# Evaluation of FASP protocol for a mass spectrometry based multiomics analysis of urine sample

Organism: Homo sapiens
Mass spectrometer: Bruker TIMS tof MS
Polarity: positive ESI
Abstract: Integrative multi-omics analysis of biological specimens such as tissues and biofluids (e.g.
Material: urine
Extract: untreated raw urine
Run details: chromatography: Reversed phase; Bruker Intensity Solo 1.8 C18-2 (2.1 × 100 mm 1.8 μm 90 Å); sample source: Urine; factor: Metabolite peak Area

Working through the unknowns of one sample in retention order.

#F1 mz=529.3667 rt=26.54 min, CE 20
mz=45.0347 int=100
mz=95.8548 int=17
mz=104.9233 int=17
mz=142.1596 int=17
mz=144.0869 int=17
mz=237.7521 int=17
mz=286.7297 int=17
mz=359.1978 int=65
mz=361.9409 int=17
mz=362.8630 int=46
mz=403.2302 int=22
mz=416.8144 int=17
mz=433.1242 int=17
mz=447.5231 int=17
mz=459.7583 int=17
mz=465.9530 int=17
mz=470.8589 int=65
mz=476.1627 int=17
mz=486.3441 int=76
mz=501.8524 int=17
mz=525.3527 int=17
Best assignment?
By mass alone: 142.1596 C9H20N+, 45.0347 C2H5O+. No confident formula. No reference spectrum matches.

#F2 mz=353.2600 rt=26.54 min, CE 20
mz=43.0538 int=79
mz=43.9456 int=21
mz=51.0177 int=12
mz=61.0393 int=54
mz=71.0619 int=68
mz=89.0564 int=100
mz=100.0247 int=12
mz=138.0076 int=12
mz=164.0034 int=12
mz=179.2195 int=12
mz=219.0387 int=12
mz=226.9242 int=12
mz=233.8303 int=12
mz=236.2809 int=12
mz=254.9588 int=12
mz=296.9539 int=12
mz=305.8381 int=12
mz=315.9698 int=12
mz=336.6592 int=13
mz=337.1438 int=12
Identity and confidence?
By mass alone: 71.0619 C3H7N2+, 43.0538 C3H7+. No confident formula. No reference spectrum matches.

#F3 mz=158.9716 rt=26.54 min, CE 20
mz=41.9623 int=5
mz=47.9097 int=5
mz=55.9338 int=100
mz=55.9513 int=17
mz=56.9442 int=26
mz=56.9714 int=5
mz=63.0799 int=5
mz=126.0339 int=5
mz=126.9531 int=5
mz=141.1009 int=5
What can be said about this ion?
Reads as inorganic or metal-containing ion. Confidence 0.65.

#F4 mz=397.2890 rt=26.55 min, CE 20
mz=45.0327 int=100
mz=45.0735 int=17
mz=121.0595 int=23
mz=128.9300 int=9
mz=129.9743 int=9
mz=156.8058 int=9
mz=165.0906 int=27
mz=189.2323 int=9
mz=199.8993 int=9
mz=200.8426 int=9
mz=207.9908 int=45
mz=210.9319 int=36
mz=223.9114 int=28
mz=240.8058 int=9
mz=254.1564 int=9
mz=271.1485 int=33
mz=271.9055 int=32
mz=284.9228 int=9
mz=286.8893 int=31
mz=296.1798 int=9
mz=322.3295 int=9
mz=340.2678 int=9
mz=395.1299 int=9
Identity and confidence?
Tentative composition C23H41O5+. This scan alone may not settle the call. Some main peaks are unassigned, so the spectrum may be mixed.

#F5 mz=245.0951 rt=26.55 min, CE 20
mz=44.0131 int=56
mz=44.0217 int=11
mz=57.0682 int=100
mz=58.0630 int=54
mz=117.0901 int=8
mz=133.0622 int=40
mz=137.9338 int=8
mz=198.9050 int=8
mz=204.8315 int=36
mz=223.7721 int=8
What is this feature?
By mass alone: 58.0630 C3H8N+, 57.0682 C4H9+. No confident formula. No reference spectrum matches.

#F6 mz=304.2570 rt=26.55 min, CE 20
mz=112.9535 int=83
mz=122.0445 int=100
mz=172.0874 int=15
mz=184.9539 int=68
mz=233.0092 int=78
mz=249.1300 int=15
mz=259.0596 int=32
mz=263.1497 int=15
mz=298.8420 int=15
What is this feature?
Tentative composition C18H35NNaO+. This ion alone may not settle the call. Some main peaks are unassigned, so the spectrum may be mixed.

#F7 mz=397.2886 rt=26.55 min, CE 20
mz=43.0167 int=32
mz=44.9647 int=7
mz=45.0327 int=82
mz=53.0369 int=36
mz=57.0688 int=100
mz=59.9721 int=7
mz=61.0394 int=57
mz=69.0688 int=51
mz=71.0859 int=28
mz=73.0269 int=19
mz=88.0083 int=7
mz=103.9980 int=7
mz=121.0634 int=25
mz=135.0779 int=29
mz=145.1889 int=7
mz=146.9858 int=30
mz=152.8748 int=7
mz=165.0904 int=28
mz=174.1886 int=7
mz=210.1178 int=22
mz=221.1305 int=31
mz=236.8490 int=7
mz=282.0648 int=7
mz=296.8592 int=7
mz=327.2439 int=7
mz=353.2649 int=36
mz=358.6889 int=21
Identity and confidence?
Tentative composition C23H41O5+. This scan alone may not settle the call. Confidence 0.70.
Annotated peaks: 43.0167: C2H3O+; 45.0327: C2H5O+; 53.0369: C4H5+; 57.0688: C4H9+; 69.0688: C5H9+; 71.0859: C5H11+; 73.0269: C3H5O2+; 121.0634: C8H9O+; 135.0779: C9H11O+; 165.0904: C10H13O2+; 353.2649: C21H37O4+ (loss of C2H4O)

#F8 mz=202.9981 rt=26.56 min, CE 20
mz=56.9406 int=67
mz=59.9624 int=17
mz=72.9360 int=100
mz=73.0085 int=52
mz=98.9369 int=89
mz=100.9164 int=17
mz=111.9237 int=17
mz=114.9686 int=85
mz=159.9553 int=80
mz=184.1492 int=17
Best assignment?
Reads as inorganic or metal-containing ion. Confidence 0.65.

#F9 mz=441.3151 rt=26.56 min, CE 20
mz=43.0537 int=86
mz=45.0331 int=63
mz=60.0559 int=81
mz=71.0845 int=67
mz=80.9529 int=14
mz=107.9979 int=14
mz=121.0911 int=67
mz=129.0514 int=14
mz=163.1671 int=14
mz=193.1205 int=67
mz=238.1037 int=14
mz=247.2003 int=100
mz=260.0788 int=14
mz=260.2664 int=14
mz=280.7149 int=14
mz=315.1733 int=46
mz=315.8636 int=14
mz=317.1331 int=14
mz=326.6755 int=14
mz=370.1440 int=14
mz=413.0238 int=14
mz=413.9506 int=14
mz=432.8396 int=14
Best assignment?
By mass alone: 71.0845 C5H11+, 45.0331 C2H5O+, 43.0537 C3H7+. No confident formula. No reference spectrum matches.

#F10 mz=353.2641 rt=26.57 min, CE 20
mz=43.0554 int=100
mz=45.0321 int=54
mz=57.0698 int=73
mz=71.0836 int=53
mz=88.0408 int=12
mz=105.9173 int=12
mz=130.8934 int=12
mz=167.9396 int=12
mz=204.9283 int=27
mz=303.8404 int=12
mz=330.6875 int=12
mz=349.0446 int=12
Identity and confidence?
By mass alone: 88.0408 C3H6NO2+, 71.0836 C5H11+, 57.0698 C4H9+, 45.0321 C2H5O+, 43.0554 C3H7+. No confident formula. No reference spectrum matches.

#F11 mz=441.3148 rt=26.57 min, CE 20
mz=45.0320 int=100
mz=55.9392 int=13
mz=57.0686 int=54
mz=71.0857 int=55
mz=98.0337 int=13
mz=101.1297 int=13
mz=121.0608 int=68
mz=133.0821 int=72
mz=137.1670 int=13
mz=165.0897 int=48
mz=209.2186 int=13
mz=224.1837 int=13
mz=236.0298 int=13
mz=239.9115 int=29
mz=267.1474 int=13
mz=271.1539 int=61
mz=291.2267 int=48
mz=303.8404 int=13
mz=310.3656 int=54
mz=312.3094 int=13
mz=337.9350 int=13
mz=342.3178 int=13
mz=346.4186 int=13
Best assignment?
By mass alone: 71.0857 C5H11+, 57.0686 C4H9+, 45.0320 C2H5O+. No confident formula. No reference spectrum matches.

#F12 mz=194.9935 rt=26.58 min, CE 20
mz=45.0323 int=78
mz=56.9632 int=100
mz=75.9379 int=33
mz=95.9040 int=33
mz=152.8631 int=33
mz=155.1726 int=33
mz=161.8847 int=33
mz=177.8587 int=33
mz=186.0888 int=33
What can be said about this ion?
Reads as inorganic or metal-containing ion. Confidence 0.65. The spectrum may be mixed.

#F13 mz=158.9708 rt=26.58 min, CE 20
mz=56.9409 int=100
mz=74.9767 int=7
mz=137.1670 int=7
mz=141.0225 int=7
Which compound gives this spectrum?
Reads as inorganic or metal-containing ion. Confidence 0.65.

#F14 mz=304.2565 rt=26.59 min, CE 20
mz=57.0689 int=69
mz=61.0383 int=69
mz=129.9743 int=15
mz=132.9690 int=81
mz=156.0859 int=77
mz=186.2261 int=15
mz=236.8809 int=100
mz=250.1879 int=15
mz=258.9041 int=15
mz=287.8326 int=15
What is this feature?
Tentative composition C18H35NNaO+. This ion alone may not settle the call. Some main peaks are unassigned, so the spectrum may be mixed. The spectrum may be mixed.

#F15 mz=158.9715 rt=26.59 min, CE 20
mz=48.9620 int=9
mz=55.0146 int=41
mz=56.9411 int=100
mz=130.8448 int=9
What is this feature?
Reads as inorganic or metal-containing ion. Confidence 0.65.

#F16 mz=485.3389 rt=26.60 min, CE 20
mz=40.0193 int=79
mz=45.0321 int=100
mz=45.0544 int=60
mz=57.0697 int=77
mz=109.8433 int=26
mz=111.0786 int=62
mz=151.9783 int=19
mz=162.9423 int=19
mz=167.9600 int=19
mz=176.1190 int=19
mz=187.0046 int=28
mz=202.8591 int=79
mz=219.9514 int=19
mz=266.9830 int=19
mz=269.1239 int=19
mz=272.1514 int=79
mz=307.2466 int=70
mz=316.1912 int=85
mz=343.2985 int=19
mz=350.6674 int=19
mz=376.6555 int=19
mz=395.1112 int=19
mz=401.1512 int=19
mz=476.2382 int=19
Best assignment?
By mass alone: 57.0697 C4H9+, 45.0321 C2H5O+, 40.0193 C2H2N+. Ranked ion formulas (unconfirmed): C26H49N2O4S+, score 0.13. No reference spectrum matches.
